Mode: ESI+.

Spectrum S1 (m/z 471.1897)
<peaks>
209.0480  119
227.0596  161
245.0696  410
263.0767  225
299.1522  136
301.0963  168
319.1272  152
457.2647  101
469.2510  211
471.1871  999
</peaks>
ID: No confident match or formula. It comes off at 4.2 min.

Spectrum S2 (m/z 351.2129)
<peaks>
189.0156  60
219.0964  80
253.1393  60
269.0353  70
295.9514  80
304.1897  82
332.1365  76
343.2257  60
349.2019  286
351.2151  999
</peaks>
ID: Ion formula probably C18H32NaO5+. A better scan would help confirm this. It comes off at 4.2 min.

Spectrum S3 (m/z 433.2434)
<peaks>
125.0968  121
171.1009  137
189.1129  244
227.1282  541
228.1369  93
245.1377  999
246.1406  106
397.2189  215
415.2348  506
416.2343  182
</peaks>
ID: Ion formula probably C21H37O9+. A better scan would help confirm this. Estimated probability 0.74. It comes off at 4.1 min.
Peak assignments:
- 245.1377: C12H21O5+ loss of C9H16O4
- 227.1282: C12H19O4+
- 171.1009: C9H15O3+
- 125.0968: C8H13O+

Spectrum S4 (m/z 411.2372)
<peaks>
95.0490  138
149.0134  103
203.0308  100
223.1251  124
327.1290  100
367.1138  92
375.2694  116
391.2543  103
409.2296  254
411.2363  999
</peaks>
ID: Ion formula probably C22H35O7+. A better scan would help confirm this. It comes off at 4.3 min.

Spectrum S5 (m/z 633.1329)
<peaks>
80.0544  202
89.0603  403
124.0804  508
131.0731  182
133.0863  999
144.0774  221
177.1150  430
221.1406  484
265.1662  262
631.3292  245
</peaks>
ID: Small ions: 133.0863 C6H13O3+, 89.0603 C4H9O2+. Possible markers: 133.0863 (polyethylene glycol unit), 89.0603 (polyethylene glycol unit). It comes off at 4.1 min.

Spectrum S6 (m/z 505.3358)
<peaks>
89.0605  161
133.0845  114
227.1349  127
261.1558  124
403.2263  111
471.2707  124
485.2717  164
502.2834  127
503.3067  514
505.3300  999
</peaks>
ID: Not annotated. It comes off at 4.2 min.

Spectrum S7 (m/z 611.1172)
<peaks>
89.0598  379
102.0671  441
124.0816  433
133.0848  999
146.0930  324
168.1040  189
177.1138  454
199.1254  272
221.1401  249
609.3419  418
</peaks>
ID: Small ions: 89.0598 C4H9O2+. Possible markers: 89.0598 (polyethylene glycol unit). It comes off at 4.0 min.

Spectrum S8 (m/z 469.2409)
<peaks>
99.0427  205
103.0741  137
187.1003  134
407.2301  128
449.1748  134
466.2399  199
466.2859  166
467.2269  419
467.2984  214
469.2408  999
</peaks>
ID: Not annotated. It comes off at 4.4 min.

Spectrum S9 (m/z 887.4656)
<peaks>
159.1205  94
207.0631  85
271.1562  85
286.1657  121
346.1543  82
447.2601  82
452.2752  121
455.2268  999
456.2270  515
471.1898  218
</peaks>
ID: Ion formula probably C42H72NaO18+. It comes off at 4.2 min.
Peak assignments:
- 455.2268: C23H35O9+
- 447.2601: C22H39O9+
- 207.0631: C9H12NaO4+

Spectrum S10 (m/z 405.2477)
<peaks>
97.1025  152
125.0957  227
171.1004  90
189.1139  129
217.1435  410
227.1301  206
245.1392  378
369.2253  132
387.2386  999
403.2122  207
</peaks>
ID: Ion formula probably C20H37O8+. A better scan would help confirm this. Estimated probability 0.79. It comes off at 4.0 min.
Peak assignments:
- 387.2386: C20H35O7+ loss of H2O
- 369.2253: C20H33O6+ loss of 2 H2O
- 217.1435: C11H21O4+ loss of C9H16O4
- 171.1004: C9H15O3+
- 125.0957: C8H13O+

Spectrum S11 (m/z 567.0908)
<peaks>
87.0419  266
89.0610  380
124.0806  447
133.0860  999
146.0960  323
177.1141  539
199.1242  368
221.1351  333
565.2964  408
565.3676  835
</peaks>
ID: Small ions: 146.0960 C10H12N+, 133.0860 C6H13O3+. Possible markers: 133.0860 (polyethylene glycol unit). It comes off at 4.0 min.

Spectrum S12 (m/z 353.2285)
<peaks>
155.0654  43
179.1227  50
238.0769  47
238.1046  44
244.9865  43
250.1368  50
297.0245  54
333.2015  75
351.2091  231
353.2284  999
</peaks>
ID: Not annotated. It comes off at 4.0 min.

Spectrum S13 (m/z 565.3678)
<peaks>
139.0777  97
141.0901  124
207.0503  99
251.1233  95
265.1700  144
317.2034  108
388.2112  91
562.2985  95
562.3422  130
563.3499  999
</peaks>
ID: Unknown. It comes off at 4.3 min.

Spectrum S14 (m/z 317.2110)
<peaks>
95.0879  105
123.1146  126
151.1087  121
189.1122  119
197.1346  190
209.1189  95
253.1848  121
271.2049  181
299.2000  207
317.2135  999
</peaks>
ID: Precursor loses H2O to 299.2000, CH2O2 to 271.2049. It comes off at 4.3 min.

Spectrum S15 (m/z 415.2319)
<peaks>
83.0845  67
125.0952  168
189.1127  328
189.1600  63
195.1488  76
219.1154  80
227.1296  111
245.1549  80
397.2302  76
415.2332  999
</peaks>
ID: Composition C21H35O8+; not identified further. Another ion of the same compound would help confirm this. It comes off at 4.1 min.
